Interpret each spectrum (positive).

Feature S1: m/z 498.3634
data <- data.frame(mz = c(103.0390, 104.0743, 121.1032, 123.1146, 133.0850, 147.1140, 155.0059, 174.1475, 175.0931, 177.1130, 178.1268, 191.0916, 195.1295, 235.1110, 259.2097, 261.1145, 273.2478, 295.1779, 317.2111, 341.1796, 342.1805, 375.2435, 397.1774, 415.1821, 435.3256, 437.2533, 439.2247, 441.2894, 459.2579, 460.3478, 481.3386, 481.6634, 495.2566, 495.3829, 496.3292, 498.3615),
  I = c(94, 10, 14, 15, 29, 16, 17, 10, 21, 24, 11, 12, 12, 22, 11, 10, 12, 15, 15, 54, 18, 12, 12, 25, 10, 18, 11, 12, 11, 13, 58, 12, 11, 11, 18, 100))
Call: Composition C24H52NO9+; not identified further. This scan alone may not settle the call. Eluted at 6.0 min.

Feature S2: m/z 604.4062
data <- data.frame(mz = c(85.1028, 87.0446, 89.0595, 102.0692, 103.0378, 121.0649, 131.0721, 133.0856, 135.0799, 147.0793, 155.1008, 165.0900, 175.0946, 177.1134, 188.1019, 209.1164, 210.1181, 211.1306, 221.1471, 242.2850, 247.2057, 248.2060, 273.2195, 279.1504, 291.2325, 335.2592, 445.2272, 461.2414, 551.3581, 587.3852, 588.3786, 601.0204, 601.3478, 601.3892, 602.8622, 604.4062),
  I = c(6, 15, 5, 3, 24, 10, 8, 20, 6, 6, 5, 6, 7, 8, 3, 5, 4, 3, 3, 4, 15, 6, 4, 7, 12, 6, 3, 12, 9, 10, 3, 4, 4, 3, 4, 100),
  annotation = c(NA, "C4H7O2+", "C4H9O2+", NA, "C4H7O3+", "C8H9O+", "C9H9N+•", NA, "C9H11O+", "C10H11O+", NA, "C10H13O2+", NA, "C11H15NO+•", NA, "C12H17O3+", NA, NA, NA, "C16H36N+", "C17H27O+", NA, "C19H29O+", NA, "C19H31O2+", "C21H35O3+", "C21H35NO9+•", NA, "C31H51O8+ (loss of 2 H2O + NH3)", NA, NA, NA, NA, NA, NA, "precursor"))
Call: Ion formula probably C31H58NO10+. This scan alone may not settle the call. (p = 0.78). Eluted at 6.5 min.

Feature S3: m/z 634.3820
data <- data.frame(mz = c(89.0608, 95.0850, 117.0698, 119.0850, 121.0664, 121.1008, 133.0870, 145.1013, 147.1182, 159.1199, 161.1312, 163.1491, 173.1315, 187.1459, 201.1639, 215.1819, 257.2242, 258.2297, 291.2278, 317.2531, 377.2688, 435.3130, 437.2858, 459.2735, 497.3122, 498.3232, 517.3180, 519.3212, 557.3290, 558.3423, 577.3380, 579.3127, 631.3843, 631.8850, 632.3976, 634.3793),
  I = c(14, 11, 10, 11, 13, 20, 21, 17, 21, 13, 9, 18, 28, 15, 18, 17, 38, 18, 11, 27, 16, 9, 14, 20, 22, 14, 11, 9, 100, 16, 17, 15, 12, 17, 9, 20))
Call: Fragments with one fitting formula: 173.1315 C13H17+, 145.1013 C11H13+, 121.1008 C9H13+, 119.0850 C9H11+, 117.0698 C9H9+, 95.0850 C7H11+. No formula scored well. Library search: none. Eluted at 6.6 min.

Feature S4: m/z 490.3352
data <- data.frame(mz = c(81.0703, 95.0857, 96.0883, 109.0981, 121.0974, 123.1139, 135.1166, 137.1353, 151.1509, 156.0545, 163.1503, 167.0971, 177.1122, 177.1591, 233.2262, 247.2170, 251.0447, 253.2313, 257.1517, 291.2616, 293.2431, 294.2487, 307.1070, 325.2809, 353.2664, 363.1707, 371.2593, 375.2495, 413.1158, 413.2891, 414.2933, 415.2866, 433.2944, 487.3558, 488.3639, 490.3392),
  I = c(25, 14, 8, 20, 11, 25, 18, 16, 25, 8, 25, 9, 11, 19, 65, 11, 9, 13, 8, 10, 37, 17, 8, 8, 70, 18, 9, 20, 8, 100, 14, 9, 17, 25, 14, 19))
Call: Fragments with one fitting formula: 156.0545 C9H6N3+, 135.1166 C10H15+, 95.0857 C7H11+, 81.0703 C6H9+. No formula scored well. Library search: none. Eluted at 6.8 min.

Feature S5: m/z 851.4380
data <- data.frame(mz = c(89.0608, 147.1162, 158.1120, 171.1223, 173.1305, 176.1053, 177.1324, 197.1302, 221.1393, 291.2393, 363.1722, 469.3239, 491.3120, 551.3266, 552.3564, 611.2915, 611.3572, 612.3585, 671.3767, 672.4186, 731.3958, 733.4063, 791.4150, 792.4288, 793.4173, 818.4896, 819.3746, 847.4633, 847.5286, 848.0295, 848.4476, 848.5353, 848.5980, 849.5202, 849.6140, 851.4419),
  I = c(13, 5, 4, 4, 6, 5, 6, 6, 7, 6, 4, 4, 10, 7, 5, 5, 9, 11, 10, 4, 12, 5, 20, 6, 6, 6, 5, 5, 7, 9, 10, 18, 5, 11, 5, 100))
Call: Ion formula probably C42H68NaO16+. Eluted at 6.8 min.

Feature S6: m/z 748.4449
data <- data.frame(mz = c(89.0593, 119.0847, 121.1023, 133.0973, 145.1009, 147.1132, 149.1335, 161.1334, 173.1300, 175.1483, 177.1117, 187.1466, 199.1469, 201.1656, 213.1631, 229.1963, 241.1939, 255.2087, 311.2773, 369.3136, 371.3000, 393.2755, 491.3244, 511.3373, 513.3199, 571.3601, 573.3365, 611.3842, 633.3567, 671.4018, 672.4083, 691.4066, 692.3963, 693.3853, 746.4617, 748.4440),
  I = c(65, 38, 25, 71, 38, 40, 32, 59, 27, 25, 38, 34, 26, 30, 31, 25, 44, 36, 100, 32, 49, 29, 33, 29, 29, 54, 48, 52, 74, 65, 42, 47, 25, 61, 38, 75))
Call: Fragments with one fitting formula: 145.1009 C11H13+, 119.0847 C9H11+, 89.0593 C4H9O2+. No formula scored well. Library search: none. Eluted at 6.8 min.

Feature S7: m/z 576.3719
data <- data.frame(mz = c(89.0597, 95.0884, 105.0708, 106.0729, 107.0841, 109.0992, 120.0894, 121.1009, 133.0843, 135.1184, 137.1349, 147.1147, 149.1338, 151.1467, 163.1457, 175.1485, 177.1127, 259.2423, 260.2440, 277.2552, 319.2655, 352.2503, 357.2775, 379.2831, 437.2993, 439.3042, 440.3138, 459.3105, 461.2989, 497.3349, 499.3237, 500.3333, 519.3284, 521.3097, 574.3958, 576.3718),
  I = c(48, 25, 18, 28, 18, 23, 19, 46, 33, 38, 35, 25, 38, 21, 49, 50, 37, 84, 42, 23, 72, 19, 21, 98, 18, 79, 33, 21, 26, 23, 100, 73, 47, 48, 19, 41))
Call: Fragments with one fitting formula: 121.1009 C9H13+, 89.0597 C4H9O2+. No formula scored well. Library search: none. Eluted at 6.8 min.

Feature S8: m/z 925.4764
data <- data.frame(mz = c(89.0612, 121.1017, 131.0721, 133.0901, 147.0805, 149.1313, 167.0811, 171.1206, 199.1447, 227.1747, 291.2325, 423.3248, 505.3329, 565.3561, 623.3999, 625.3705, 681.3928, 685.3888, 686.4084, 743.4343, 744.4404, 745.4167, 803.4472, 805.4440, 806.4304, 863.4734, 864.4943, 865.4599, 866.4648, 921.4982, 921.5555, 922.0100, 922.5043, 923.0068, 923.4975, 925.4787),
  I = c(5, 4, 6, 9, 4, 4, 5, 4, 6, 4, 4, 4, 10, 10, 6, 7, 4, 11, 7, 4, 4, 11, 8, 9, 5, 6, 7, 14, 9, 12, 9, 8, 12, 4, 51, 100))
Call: Ion formula probably C45H74NaO18+. Eluted at 6.8 min.

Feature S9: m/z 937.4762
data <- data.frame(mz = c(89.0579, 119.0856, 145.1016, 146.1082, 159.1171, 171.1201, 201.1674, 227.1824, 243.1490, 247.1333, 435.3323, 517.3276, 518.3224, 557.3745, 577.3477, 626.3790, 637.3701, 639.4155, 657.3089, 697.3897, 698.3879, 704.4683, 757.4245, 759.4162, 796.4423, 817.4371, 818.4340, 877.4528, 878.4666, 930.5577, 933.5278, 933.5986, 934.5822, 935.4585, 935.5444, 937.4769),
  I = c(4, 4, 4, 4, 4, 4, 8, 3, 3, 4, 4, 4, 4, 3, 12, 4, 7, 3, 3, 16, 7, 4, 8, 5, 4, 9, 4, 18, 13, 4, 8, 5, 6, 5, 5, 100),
  annotation = c(NA, "C9H11+", "C11H13+", "C11H14+•", "C12H15+", NA, NA, NA, NA, "C15H19O3+", "C23H47O7+", "C32H46NaO4+", NA, NA, "C34H50NaO6+", NA, "C36H54NaO8+", NA, NA, "C38H58NaO10+", "C36H58O13+•", NA, NA, NA, NA, NA, NA, "C44H70NaO16+ (loss of C2H4O2)", NA, NA, NA, NA, NA, NA, NA, "precursor"))
Call: Ion formula probably C46H74NaO18+. (p = 0.84). Eluted at 6.8 min.

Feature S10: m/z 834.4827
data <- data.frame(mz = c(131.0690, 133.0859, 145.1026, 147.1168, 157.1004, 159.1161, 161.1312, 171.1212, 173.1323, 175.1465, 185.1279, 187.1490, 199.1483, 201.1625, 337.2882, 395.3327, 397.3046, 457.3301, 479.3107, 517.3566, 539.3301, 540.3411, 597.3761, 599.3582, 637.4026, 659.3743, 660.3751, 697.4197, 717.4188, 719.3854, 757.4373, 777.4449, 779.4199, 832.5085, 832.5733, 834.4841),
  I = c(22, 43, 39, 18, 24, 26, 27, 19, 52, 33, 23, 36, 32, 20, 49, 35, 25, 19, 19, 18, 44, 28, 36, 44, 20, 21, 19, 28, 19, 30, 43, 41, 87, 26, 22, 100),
  annotation = c(NA, NA, NA, "C11H15+", "C12H13+", "C12H15+", "C12H17+", NA, "C13H17+", NA, NA, NA, "C15H19+", "C15H21+", "C25H37+", NA, NA, "C29H45O4+", NA, NA, NA, NA, NA, NA, NA, NA, "C29H58NO15+", NA, "C40H61O11+", "C35H59O15+", "C39H65O14+ (loss of C2H7NO2)", "C38H67NO15+•", NA, NA, NA, "precursor"))
Call: Ion formula probably C41H72NO16+. (p = 0.83). Eluted at 6.8 min.

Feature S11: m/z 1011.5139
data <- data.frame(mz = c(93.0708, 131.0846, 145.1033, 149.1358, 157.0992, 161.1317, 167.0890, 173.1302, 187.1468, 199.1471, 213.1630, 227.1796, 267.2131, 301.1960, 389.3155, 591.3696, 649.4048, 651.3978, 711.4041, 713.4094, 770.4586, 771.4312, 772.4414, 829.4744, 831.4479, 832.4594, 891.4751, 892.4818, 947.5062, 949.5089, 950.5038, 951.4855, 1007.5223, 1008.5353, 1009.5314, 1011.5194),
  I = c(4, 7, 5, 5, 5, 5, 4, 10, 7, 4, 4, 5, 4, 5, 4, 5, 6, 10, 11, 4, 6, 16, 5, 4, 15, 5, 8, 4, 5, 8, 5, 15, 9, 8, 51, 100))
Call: Losses from the precursor: C6H12O6 to 831.4479. Fragments with one fitting formula: 161.1317 C12H17+, 131.0846 C10H11+. No formula scored well. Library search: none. Eluted at 6.9 min.

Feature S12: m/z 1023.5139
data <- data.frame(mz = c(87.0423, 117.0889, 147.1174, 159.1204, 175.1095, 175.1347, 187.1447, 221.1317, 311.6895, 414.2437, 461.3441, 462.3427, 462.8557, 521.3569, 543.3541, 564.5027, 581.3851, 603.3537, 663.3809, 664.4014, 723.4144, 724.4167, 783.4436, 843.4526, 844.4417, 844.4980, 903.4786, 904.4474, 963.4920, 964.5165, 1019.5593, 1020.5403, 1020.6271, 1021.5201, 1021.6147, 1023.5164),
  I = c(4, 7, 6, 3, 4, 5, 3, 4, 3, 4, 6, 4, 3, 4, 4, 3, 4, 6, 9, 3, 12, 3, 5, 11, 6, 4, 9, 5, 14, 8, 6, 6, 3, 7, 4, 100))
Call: Ion formula probably C50H80NaO20+. This scan alone may not settle the call. Eluted at 6.9 min.

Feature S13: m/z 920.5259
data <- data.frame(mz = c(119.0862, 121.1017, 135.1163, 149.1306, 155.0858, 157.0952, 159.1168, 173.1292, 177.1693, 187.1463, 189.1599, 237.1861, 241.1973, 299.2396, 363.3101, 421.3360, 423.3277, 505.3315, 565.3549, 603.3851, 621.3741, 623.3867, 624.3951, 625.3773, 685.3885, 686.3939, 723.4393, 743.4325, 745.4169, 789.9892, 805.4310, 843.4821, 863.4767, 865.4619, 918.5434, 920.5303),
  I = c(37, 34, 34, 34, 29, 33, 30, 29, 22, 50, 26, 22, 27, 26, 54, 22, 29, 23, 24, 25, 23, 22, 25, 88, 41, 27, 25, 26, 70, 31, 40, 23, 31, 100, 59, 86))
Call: Fragments with one fitting formula: 159.1168 C12H15+, 155.0858 C12H11+, 135.1163 C10H15+, 121.1017 C9H13+, 119.0862 C9H11+. No formula scored well. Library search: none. Eluted at 6.9 min.

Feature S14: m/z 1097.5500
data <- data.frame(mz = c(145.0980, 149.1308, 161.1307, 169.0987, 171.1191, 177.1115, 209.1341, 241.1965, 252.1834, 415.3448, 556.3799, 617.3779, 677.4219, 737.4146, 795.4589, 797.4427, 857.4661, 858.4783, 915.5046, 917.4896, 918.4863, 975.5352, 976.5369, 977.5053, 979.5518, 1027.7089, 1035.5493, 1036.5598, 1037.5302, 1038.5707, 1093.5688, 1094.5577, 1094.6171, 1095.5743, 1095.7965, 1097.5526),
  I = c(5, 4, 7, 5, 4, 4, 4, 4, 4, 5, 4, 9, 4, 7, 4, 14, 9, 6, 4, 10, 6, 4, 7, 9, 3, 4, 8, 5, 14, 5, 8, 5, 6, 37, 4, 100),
  annotation = c(NA, NA, NA, NA, NA, "C8H17O4+", NA, NA, NA, NA, NA, "C37H54NaO6+", NA, "C32H65O18+", NA, "C43H66NaO12+", NA, NA, NA, NA, NA, NA, NA, NA, NA, NA, "C52H84NaO19+ (loss of CH2O3)", "C52H85NaO19+•", NA, NA, NA, NA, NA, NA, NA, "precursor"))
Call: Ion formula probably C53H86NaO22+. (p = 0.71). Eluted at 7.0 min.

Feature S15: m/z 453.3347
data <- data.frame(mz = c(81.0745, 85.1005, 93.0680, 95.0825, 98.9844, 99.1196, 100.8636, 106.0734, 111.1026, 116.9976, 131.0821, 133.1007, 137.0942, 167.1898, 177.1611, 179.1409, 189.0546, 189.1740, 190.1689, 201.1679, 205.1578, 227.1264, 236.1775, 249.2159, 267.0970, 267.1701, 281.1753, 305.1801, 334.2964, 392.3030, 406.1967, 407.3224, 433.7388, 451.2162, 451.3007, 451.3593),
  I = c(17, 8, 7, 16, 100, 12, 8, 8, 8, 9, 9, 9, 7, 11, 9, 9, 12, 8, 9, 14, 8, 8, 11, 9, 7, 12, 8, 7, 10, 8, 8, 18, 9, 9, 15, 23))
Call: Ion formula probably C23H50O6P+. Eluted at 7.3 min.

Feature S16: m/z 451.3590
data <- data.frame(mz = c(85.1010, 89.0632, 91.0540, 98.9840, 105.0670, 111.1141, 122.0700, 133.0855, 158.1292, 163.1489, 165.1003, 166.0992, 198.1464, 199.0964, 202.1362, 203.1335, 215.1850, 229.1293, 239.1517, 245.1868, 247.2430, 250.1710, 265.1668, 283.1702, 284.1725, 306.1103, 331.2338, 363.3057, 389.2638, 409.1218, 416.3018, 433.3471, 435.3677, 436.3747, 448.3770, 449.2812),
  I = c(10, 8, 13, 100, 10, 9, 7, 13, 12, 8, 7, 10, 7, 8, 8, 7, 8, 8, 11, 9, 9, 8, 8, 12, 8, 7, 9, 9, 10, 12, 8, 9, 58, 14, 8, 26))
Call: Ion formula probably C31H47O2+. The call may need more than this one scan. Much of the strong signal is not assigned to this ion. Eluted at 7.4 min.

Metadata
Organism: Homo sapiens
Acquired on: maXis impact HD
Study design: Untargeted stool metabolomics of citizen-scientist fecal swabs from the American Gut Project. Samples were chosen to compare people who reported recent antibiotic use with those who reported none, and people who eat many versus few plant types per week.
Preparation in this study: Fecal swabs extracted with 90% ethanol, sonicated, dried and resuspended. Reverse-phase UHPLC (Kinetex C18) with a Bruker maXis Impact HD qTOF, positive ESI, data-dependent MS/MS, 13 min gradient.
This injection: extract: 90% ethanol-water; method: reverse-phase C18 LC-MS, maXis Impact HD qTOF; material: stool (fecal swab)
Data set: American Gut Phase 1 - Metabolomics
Repository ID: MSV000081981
